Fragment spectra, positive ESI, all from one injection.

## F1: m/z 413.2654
95.0855/6.38 [C7H11+]
107.0868/6.85 [C8H11+]
133.1031/6.05
145.1013/8.79 [C11H13+]
147.1171/6.92 [C11H15+]
159.1168/9.03 [C12H15+]
213.1640/6.20 [C16H21+]
395.1797/7.46
397.3105/32.03
413.2661/100.00 [C24H38NaO4+ precursor]
Assignment: Composition C24H38NaO4+; not identified further. Confidence 0.97. Retention time: 280 s.

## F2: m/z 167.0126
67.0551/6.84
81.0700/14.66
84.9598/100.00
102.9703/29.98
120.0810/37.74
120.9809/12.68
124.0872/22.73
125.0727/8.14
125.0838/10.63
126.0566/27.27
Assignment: Reads as calcium adduct ion (CaC5H7N2O2+). This scan alone may not settle the call. Confidence 0.87. Retention time: 287 s.

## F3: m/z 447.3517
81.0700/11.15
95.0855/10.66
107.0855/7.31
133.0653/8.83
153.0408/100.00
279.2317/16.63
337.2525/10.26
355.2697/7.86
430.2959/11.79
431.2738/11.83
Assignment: Small ions: 107.0855 C8H11+, 95.0855 C7H11+, 81.0700 C6H9+. Retention time: 272 s.

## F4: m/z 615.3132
59.0496/27.54 [C3H7O+]
117.0911/10.95 [C6H13O2+]
146.0580/10.46 [C7H9NNaO+]
202.0843/89.11 [C10H13NNaO2+]
203.0877/6.99
313.1516/100.00
314.1552/15.58
315.1671/10.00
325.1519/34.13
326.1551/5.82
Assignment: Tentatively Urobilinogen, CCC1=C(C)C(Cc2[nH]c(Cc3[nH]c(CC4NC(=O)C(C)=C4CC)c(C)c3CCC(=O)O)c(CCC(=O)O)c2C)NC1=O (C33H44N4O6, [M+Na]+). Likely class: Tetrapyrroles and derivatives. Confidence 0.55. Retention time: 275 s.
Structure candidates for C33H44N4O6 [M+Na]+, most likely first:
  0.55 Urobilinogen, CCC1=C(C)C(Cc2[nH]c(Cc3[nH]c(CC4NC(=O)C(C)=C4CC)c(C)c3CCC(=O)O)c(CCC(=O)O)c2C)NC1=O
  0.16 CCC1=C(C)C(Cc2[nH]c(Cc3[nH]c(CC4NC(=O)C(CC)=C4C)c(C)c3CCC(=O)O)c(CCC(=O)O)c2C)NC1=O
  0.29 not listed

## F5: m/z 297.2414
69.0702/56.40 [C5H9+]
71.0858/49.15 [C5H11+]
81.0700/100.00 [C6H9+]
95.0855/95.80 [C7H11+]
99.0804/50.05 [C6H11O+]
109.1013/56.01 [C8H13+]
121.1014/54.93 [C9H13+]
166.0864/80.62
180.1022/88.92
279.2313/96.53 [C18H31O2+]
Assignment: Tentatively the lipid FA 18:2;O (C18H32O3, [M+H]+). Confidence 0.51. Retention time: 273 s.

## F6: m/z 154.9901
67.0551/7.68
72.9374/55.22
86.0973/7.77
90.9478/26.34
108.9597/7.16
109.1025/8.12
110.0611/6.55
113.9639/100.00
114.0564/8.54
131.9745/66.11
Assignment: Likely inorganic or metal-containing ion. Confidence 0.80. Retention time: 284 s.

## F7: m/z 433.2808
81.0701/5.08 [C6H9+]
95.0857/4.29 [C7H11+]
121.1015/4.07 [C9H13+]
137.0461/100.00 [C5H5N4O+]
138.0504/5.21
415.2711/26.90 [C23H35N4O3+]
416.2743/8.02
433.2818/9.03 [C23H37N4O4+ precursor]
Assignment: Likely formula C23H36N4O4 ([M+H]+, ion C23H37N4O4+). Confidence 0.78. Retention time: 282 s.

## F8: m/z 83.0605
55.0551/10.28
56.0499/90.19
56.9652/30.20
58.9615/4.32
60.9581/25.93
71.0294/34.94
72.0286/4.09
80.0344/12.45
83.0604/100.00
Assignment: Composition C4H7N2+; not identified further. This scan alone may not settle the call. Retention time: 285 s.

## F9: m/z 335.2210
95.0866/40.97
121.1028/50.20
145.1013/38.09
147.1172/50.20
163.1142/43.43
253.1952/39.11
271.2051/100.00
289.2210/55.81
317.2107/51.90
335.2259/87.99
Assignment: Losses from the precursor: H2O to 317.2107, CH2O2 + H2O to 271.2051. Small ions: 147.1172 C11H15+, 145.1013 C11H13+, 95.0866 C7H11+. Retention time: 275 s.

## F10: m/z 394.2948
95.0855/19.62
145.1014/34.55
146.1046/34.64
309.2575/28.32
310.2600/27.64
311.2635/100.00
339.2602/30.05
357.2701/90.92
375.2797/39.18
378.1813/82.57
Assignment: Composition C23H40NO4+; not identified further. This scan alone may not settle the call. Retention time: 290 s.

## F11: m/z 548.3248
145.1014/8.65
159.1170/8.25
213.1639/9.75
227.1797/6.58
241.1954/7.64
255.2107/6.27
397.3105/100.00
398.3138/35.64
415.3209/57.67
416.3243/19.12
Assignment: Likely formula C27H46O8S ([M+NH4]+, ion C27H50NO8S+). Retention time: 273 s.

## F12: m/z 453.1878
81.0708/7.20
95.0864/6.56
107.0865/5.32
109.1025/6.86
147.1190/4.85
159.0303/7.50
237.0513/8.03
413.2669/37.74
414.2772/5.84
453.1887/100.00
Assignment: Best ion formula, uncertain: C24H30NaO7+. This ion alone may not settle the call. Retention time: 280 s.

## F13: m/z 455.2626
81.0702/2.69 [C6H9+]
95.0856/2.45 [C7H11+]
109.1026/2.05
137.0461/3.51
149.0964/3.39 [C10H13O+]
159.0278/18.07 [C6H7O5+]
394.1829/1.76
413.2654/4.37
414.2688/2.95
455.2625/100.00 [C22H40NaO8+ precursor]
Assignment: Likely formula C11H20O4 ([2M+Na]+, ion C22H40NaO8+). This ion alone may not settle the call. Confidence 0.71. Retention time: 279 s.

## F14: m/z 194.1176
57.0703/7.32 [C4H9+]
58.0656/19.15 [C3H8N+]
93.0707/4.86 [C7H9+]
95.0867/6.68 [C7H11+]
107.0867/5.05 [C8H11+]
109.1014/9.88 [C8H13+]
135.0444/55.32 [C8H7O2+]
135.1187/5.59
149.1329/5.44
194.1180/100.00 [C11H16NO2+ precursor]
Assignment: Tentatively (4-carboxyphenyl)methyl-trimethylazanium, C[N+](C)(C)Cc1ccc(C(=O)O)cc1 or a related isomer (C11H16NO2, [M]+). Confidence 0.51. Retention time: 278 s.
Structure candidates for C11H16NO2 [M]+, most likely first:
  0.27 (4-carboxyphenyl)methyl-trimethylazanium, C[N+](C)(C)Cc1ccc(C(=O)O)cc1
  0.73 not listed

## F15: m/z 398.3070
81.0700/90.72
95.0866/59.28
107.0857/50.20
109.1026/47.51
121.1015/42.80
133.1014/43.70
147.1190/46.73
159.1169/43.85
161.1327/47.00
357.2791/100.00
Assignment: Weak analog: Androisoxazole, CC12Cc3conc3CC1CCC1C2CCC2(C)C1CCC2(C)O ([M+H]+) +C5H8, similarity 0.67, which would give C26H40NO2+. Formula candidates: C26H40NO2+ (score 0.25, explains 80%). Small ions: 161.1327 C12H17+, 159.1169 C12H15+, 133.1014 C10H13+, 121.1015 C9H13+, 107.0857 C8H11+, 95.0866 C7H11+, 81.0700 C6H9+. Retention time: 272 s.

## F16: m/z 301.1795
81.0700/13.29 [C6H9+]
95.0855/17.05 [C7H11+]
109.1013/46.51 [C8H13+]
131.0857/67.24 [C10H11+]
133.1013/11.24 [C10H13+]
143.0858/9.70 [C11H11+]
255.1740/49.39 [C18H23O+]
256.1775/9.69
257.1898/29.30 [C18H25O+]
301.1796/100.00 [C19H25O3+ precursor]
Assignment: Composition C19H25O3+; not identified further. This scan alone may not settle the call. Confidence 0.97. Retention time: 290 s.

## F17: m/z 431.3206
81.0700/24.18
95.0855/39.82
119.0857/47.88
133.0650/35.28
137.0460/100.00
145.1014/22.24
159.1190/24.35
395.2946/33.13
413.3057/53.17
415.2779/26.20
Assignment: Small ions: 145.1014 C11H13+, 119.0857 C9H11+, 95.0855 C7H11+, 81.0700 C6H9+. Retention time: 285 s.

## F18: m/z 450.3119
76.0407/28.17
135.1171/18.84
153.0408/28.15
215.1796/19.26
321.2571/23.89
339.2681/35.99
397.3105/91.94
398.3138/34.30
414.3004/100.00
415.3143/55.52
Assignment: Small ions: 135.1171 C10H15+. Retention time: 272 s.

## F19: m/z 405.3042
95.0856/36.43 [C7H11+]
126.0222/46.41
133.1032/33.62
147.1171/38.35 [C11H15+]
159.1171/56.88 [C12H15+]
161.1326/45.14 [C12H17+]
353.2480/61.72 [C24H33O2+]
369.2798/100.00 [C25H37O2+]
370.2842/32.25
371.2655/50.93
Assignment: Likely formula C25H40O4 ([M+H]+, ion C25H41O4+). Likely class: Steroids and steroid derivatives. Confidence 0.77. Retention time: 280 s.
Structure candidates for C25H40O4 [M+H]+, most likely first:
  0.07 COC(=O)CCC(C)C1CCC2C3C(O)CC4=CC(O)CCC4(C)C3CCC12C
  0.05 COC(=O)CCC(C)C1CCC2C3CCC4CC(O)CCC4(C)C34OC4CC12C
  0.88 not listed

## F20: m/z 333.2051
95.0866/31.93 [C7H11+]
121.1016/31.49 [C9H13+]
135.1187/26.68
149.1328/40.62 [C11H17+]
269.1944/35.38
271.2059/36.33 [C19H27O+]
287.2001/47.27 [C19H27O2+]
297.1857/33.89 [C20H25O2+]
315.1951/56.45 [C20H27O3+]
333.2045/100.00 [C20H29O4+ precursor]
Assignment: Likely formula C20H28O4 ([M+H]+, ion C20H29O4+). This scan alone may not settle the call. Confidence 0.78. Retention time: 281 s.

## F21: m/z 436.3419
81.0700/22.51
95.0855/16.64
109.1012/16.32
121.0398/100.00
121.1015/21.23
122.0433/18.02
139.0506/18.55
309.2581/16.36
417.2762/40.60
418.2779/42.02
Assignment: Composition C26H46NO4+; not identified further. This scan alone may not settle the call. Retention time: 289 s.

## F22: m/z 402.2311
67.0546/17.83 [C5H7+]
81.0701/21.81 [C6H9+]
93.0700/14.89 [C7H9+]
95.0856/20.07 [C7H11+]
121.1014/29.42 [C9H13+]
126.0222/64.01 [C2H8NO3S+]
135.1171/24.26 [C10H15+]
277.2158/100.00 [C18H29O2+]
278.2192/22.77
402.2313/17.30 [C20H36NO5S+ precursor]
Assignment: Tentatively the lipid FA 18:3;O amide of taurine (C20H35NO5S, [M+H]+). Confidence 0.62. Retention time: 284 s.

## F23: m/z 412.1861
81.0700/8.39 [C6H9+]
95.0866/9.52 [C7H11+]
159.1170/8.05 [C12H15+]
304.1431/8.80 [C19H18N3O+]
319.1677/29.13
320.1791/10.19
348.1706/17.16 [C21H22N3O2+]
394.1765/100.00 [C22H24N3O4+]
395.1797/25.20
395.2949/15.69
Assignment: Likely formula C22H25N3O5 ([M+H]+, ion C22H26N3O5+). Confidence 0.73. Retention time: 283 s.

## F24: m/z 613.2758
59.0497/27.51 [C3H7O+]
126.0222/46.46 [C2H8NO3S+]
209.1358/19.30 [C13H21S+]
319.2483/25.56
337.2584/47.05
338.2602/13.27
462.2677/100.00
463.2716/40.04
480.2770/28.30
498.2978/13.33
Assignment: Tentatively 3-Sulfocholyltaurine, CC(CCC(=O)NCCS(=O)(=O)O)C1CCC2C3C(O)CC4CC(OS(=O)(=O)O)CCC4(C)C3CC(O)C12C or a related isomer (C26H45NO10S2, [M+NH4]+). Confidence 0.52. Retention time: 283 s.
Structure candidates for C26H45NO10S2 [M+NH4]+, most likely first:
  0.28 3-Sulfocholyltaurine, CC(CCC(=O)NCCS(=O)(=O)O)C1CCC2C3C(O)CC4CC(OS(=O)(=O)O)CCC4(C)C3CC(O)C12C
  0.14 CC(CCC(=O)NCCS(=O)(=O)O)C1CCC2C3C(OS(=O)(=O)O)CC4CC(O)CCC4(C)C3CC(O)C12C
  0.03 CC(CCC(=O)NCCS(=O)(=O)O)C1CCC2C3C(O)CC4CC(O)CCC4(C)C3CC(OS(=O)(=O)O)C12C (in silico)
  0.55 not listed

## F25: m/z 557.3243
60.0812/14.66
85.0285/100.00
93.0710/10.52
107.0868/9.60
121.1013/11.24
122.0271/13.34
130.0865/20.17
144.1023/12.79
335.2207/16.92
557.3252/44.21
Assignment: Small ions: 121.1013 C9H13+, 107.0868 C8H11+, 93.0710 C7H9+, 85.0285 C4H5O2+, 60.0812 C3H10N+. Retention time: 276 s.

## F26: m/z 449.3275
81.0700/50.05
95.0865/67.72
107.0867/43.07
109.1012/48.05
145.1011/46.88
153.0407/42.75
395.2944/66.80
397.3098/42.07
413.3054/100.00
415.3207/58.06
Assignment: Composition C27H45O5+; not identified further. Retention time: 286 s.

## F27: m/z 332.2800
67.0546/25.71 [C5H7+]
71.0859/23.78 [C5H11+]
81.0701/59.23 [C6H9+]
95.0856/48.41 [C7H11+]
99.0805/26.83 [C6H11O+]
109.1014/28.59 [C8H13+]
121.1014/23.17 [C9H13+]
187.1334/35.42 [C10H19O3+]
279.2316/100.00 [C18H31O2+]
280.2350/24.48
Assignment: Likely formula C18H34O4 ([M+NH4]+, ion C18H38NO4+). Confidence 0.94. Retention time: 273 s.

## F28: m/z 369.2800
81.0700/40.06 [C6H9+]
95.0855/29.17 [C7H11+]
107.0868/28.17 [C8H11+]
124.0872/28.74
145.1013/29.03 [C11H13+]
147.1191/31.03
159.1167/51.71 [C12H15+]
161.1325/30.35 [C12H17+]
353.2479/84.33 [C24H33O2+]
369.2805/100.00 [C25H37O2+ precursor]
Assignment: Composition C25H37O2+; not identified further. Likely class: Steroids and steroid derivatives. This scan alone may not settle the call. Confidence 0.92. Retention time: 281 s.

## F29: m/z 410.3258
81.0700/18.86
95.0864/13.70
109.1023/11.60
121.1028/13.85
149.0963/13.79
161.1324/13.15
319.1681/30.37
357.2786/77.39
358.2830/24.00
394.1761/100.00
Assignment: Composition C24H44NO4+; not identified further. This scan alone may not settle the call. Much of the strong signal is not assigned to this ion. Retention time: 285 s.

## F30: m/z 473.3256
95.0856/37.01 [C7H11+]
107.0858/41.21 [C8H11+]
109.1015/57.32 [C8H13+]
135.1173/36.94 [C10H15+]
149.0963/100.00 [C10H13O+]
159.1176/37.60 [C12H15+]
161.1326/38.57 [C12H17+]
173.1328/37.72 [C13H17+]
187.1487/47.56 [C14H19+]
447.2415/65.04
Assignment: Likely formula C29H44O5 ([M+H]+, ion C29H45O5+). Confidence 0.90. Retention time: 282 s.

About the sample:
Species: Mus musculus
Acquired on: Q-Exactive
Study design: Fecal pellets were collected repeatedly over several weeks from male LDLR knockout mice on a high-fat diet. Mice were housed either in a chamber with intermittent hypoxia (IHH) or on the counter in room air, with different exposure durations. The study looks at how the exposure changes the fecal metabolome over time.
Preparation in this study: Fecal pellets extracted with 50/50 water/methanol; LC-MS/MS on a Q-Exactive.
This injection: material: feces; treatment: room air control; genotype: LDLR knockout; extract: 50/50 water/methanol; setting: On counter; dose: 8 weeks; cage: 3; latitude and longitude as deposited: 32.84 N, 117.26 W; time: collection 17; medium: high-fat diet
Dataset: Mouse Fecal Metabolites
